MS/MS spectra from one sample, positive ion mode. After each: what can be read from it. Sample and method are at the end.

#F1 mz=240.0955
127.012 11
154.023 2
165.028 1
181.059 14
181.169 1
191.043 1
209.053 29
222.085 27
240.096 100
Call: Precursor loses H2O to 222.085, CH5N to 209.053. Retention time: 514 s.

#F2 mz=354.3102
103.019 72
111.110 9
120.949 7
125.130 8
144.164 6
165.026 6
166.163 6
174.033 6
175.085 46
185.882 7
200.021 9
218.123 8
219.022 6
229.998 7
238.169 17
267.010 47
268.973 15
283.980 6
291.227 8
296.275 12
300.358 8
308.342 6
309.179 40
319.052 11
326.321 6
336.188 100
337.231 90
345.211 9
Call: Reads as siloxane background ion. A better scan would help confirm this. Retention time: 530 s.

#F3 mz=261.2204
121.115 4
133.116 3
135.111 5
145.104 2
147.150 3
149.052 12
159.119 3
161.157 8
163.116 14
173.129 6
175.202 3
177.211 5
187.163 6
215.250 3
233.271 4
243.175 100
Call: Composition C18H29O+; not identified further. A better scan would help confirm this. Some main peaks are unassigned, so the spectrum may be mixed. Retention time: 536 s.

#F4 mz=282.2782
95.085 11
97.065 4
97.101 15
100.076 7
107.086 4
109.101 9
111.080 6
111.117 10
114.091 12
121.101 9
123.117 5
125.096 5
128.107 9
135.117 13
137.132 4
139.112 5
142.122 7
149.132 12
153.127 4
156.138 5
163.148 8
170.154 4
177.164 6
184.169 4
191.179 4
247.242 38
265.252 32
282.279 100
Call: A weak lead: FA 18:1 amide, C18H35NO, [M+H]+. Retention time: 575 s.
Assigned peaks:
  282.279 precursor
  265.252 C18H33O+ (NH3 lost)
  247.242 C18H31+ (H2O + NH3 lost)
  184.169 C11H22NO+ (C7H14 lost)
  170.154 C10H20NO+
  156.138 C9H18NO+
  153.127 C10H17O+
  149.132 C11H17+
  142.122 C8H16NO+
  139.112 C9H15O+
  137.132 C10H17+
  135.117 C10H15+
  128.107 C7H14NO+
  125.096 C8H13O+
  123.117 C9H15+
  121.101 C9H13+
  114.091 C6H12NO+
  111.117 C8H15+
  111.080 C7H11O+
  109.101 C8H13+
  107.086 C8H11+
  100.076 C5H10NO+
  97.101 C7H13+
  97.065 C6H9O+
  95.085 C7H11+

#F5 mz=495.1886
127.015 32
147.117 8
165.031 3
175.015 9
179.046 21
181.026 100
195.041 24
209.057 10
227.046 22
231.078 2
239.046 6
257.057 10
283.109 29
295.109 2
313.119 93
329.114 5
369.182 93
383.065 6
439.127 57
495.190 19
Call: Precursor loses C4H8 to 439.127. Ranked ion formulas (unconfirmed): C21H37O9P2+ (100% of fragment height). If right, neutral C21H36O9P2, [M+H]+. Under C21H37O9P2+: fragment formulas: 439.127 C17H29O9P2+, 383.065 C13H21O9P2+, 369.182 C19H30O5P+, 329.114 C15H22O6P+, 313.119 C15H22O5P+, 283.109 C14H20O4P+, 257.057 C11H14O5P+, 239.046 C11H12O4P+, 227.046 C10H12O4P+, 209.057 C7H14O5P+, 195.041 C6H12O5P+, 181.026 C5H10O5P+, 179.046 C6H12O4P+, 175.015 C6H8O4P+, 147.117 C11H15+, 127.015 C2H8O4P+. Retention time: 543 s.

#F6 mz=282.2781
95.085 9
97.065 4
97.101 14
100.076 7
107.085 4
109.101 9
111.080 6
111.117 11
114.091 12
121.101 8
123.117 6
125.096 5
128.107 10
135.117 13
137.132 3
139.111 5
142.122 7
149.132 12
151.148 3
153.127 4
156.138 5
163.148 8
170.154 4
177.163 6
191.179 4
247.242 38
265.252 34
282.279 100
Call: A weak lead: FA 18:1 amide, C18H35NO, [M+H]+. Retention time: 511 s.
Assigned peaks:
  282.279 precursor
  265.252 C18H33O+ (NH3 lost)
  247.242 C18H31+ (H2O + NH3 lost)
  170.154 C10H20NO+
  156.138 C9H18NO+
  153.127 C10H17O+
  151.148 C11H19+
  149.132 C11H17+
  142.122 C8H16NO+
  139.111 C9H15O+
  137.132 C10H17+
  135.117 C10H15+
  128.107 C7H14NO+
  125.096 C8H13O+
  123.117 C9H15+
  121.101 C9H13+
  114.091 C6H12NO+
  111.117 C8H15+
  111.080 C7H11O+
  109.101 C8H13+
  107.085 C8H11+
  100.076 C5H10NO+
  97.101 C7H13+
  97.065 C6H9O+
  95.085 C7H11+

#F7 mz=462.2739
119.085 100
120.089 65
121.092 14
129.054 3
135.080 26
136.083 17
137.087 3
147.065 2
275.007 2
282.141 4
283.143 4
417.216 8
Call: Low-mass fragments fit 119.085 C9H11+. Ranked ion formulas (unconfirmed): C28H36N3O3+ (76% of fragment height). Retention time: 496 s.

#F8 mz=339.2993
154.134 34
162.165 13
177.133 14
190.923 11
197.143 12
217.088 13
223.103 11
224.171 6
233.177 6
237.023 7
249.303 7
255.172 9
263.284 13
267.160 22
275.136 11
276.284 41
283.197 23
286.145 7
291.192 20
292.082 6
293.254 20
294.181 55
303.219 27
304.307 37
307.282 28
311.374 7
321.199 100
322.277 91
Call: Ion formula probably C20H39N2O2+. A better scan would help confirm this. Retention time: 517 s.

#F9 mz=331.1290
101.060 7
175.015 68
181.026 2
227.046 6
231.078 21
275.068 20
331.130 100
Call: Ion formula probably C15H24O6P+. Retention time: 544 s.
Assigned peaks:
  331.130 precursor
  275.068 C11H16O6P+ (C4H8 lost)
  231.078 C10H16O4P+
  227.046 C10H12O4P+
  175.015 C6H8O4P+
  101.060 C5H9O2+
Possible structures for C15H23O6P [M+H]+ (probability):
  CCCCOP(=O)(OCC1(CO)COC1)Oc1ccccc1 (in silico), p=0.15
  none of these, p=0.85

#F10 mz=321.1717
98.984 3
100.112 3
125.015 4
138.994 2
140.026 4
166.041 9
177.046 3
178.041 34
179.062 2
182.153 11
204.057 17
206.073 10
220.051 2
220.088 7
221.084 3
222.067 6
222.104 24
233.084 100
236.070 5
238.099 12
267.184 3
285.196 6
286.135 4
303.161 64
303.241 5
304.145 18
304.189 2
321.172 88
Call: Likely formula C18H25ClN2O ([M+H]+, ion C18H26ClN2O+). Retention time: 490 s.
Assigned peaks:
  321.172 precursor
  304.145 C18H23ClNO+ (NH3 lost)
  303.161 C18H24ClN2+ (H2O lost)
  286.135 C18H21ClN+ (H2O + NH3 lost)
  285.196 C18H25N2O+ (HCl lost)
  238.099 C13H17ClNO+ (C5H9N lost)
  233.084 C13H14ClN2+ (C5H12O lost)
  222.104 C13H17ClN+ (C5H9NO lost)
  222.067 C12H13ClNO+ (C6H13N lost)
  220.088 C13H15ClN+
  206.073 C12H13ClN+
  204.057 C12H11ClN+
  182.153 C11H20NO+
  178.041 C10H9ClN+
  166.041 C9H9ClN+
  140.026 C7H7ClN+
  125.015 C7H6Cl+

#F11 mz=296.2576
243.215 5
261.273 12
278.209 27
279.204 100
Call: Ion formula probably C18H34NO2+. Another ion of the same compound would help confirm this. Some main peaks are unassigned, so the spectrum may be mixed. Retention time: 584 s.

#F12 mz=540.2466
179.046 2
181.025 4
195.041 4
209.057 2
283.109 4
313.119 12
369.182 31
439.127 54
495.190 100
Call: Precursor loses C2H7N to 495.190. Ranked ion formulas (unconfirmed): C23H44NO9P2+ (100% of fragment height). Retention time: 548 s.

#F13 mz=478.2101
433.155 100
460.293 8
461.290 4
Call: Precursor loses C2H7N to 433.155. Ranked ion formulas (unconfirmed): C30H28N3O3+ (56% of fragment height). Retention time: 559 s.

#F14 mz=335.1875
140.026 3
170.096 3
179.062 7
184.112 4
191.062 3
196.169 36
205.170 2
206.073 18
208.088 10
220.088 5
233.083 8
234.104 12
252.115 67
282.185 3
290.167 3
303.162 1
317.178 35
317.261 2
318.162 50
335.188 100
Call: Likely formula C19H27ClN2O ([M+H]+, ion C19H28ClN2O+). Retention time: 580 s.
Assigned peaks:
  335.188 precursor
  318.162 C19H25ClNO+ (NH3 lost)
  317.178 C19H26ClN2+ (H2O lost)
  290.167 C18H25ClN+ (CH3NO lost)
  252.115 C14H19ClNO+ (C5H9N lost)
  234.104 C14H17ClN+
  233.083 C13H14ClN2+
  220.088 C13H15ClN+
  208.088 C12H15ClN+
  206.073 C12H13ClN+
  196.169 C12H22NO+
  191.062 C12H12Cl+
  184.112 C13H14N+
  179.062 C11H12Cl+
  140.026 C7H7ClN+

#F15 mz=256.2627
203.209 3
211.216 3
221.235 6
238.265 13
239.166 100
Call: Ion formula probably C16H34NO+. A better scan would help confirm this. Some main peaks are unassigned, so the spectrum may be mixed. Retention time: 527 s.

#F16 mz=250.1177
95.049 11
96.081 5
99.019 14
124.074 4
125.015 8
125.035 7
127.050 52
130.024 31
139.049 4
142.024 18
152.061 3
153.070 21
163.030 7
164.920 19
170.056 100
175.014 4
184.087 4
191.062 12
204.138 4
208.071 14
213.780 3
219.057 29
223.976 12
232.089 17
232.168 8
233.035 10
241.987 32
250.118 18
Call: Precursor loses C3H6 to 208.071. Low-mass fragments fit 170.056 C6H8N3O3+, 127.050 C5H7N2O2+, 125.035 C5H5N2O2+, 99.019 C3H3N2O2+. Retention time: 504 s.

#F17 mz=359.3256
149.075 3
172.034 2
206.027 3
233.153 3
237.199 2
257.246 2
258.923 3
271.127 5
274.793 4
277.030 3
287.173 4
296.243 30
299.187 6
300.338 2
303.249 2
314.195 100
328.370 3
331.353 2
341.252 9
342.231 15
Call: Ion formula probably C20H43N2O3+. A better scan would help confirm this. Some main peaks are unassigned, so the spectrum may be mixed. Retention time: 562 s.

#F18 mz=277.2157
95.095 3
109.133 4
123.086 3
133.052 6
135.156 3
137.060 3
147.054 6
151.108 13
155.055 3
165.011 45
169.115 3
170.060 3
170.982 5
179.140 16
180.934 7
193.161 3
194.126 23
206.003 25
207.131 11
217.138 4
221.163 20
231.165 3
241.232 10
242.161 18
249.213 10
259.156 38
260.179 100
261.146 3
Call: Ion formula probably C18H29O2+. A better scan would help confirm this. Some main peaks are unassigned, so the spectrum may be mixed. Retention time: 489 s.

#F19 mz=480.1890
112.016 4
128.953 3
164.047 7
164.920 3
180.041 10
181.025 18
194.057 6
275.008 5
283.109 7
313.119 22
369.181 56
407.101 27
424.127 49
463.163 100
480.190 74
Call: Precursor loses NH3 to 463.163, C4H8 to 424.127. Ranked ion formulas (unconfirmed): C20H36NO8P2+ (95% of fragment height). Retention time: 531 s.

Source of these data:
Species: Mus musculus
MS platform: LTQ Orbitrap Velos
Method: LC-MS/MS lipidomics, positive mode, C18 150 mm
Material: brain cortex
Time: 1 days
Strain: C57BL/6J
Extract: MPLEx chloroform/methanol, lipid phase
Treatment: wild-type West Nile virus
Dataset: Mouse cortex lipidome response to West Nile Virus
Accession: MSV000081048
